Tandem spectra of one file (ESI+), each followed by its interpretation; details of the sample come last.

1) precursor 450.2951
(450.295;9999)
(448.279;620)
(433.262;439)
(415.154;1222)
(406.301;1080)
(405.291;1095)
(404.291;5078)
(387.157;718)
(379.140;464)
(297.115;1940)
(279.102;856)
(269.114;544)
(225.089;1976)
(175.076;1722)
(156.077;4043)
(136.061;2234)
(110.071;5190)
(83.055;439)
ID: Tentative composition C24H40N3O5+. Class: Carboxylic acids and derivatives. Confidence 0.66. Elutes at 4.2 min.
Fragment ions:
- m/z 450.295 C24H40N3O5+ (precursor)
- m/z 404.291 C23H38N3O3+ (CH2O2 lost)
- m/z 269.114 C12H17N2O5+
- m/z 225.089 C13H11N3O+•
- m/z 175.076 C11H11O2+
- m/z 156.077 C6H10N3O2+
- m/z 136.061 C4H10NO4+
- m/z 110.071 C5H8N3+

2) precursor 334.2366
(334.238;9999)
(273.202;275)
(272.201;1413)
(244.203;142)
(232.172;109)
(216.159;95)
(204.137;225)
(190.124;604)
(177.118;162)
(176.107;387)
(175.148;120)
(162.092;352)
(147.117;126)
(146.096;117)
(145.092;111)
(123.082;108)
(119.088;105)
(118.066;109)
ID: Tentative composition C20H32NO3+. Confidence 0.65. Elutes at 4.2 min.
Fragment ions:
- m/z 334.238 C20H32NO3+ (precursor)
- m/z 272.201 C18H26NO+ (C2H6O2 lost)
- m/z 216.159 C11H22NO3+
- m/z 176.107 C11H14NO+
- m/z 175.148 C13H19+
- m/z 162.092 C10H12NO+
- m/z 147.117 C11H15+
- m/z 146.096 C10H12N+
- m/z 118.066 C8H8N+

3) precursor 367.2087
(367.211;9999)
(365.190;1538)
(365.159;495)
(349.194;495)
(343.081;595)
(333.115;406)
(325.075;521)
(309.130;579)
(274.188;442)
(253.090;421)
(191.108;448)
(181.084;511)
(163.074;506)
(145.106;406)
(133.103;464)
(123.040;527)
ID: Tentative composition C18H32NaO6+. The call may need more than this one scan. Elutes at 4.3 min.

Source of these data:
Sample origin: Ceratotherium simum simum
Instrument: maXis
Study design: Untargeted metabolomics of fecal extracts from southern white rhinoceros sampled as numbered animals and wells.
Sample metadata: material: feces; method: C18 RP-UHPLC, positive mode, Bruker maXis Impact; extract: methanol
Study: SD Zoo - TheWilds - Maxis
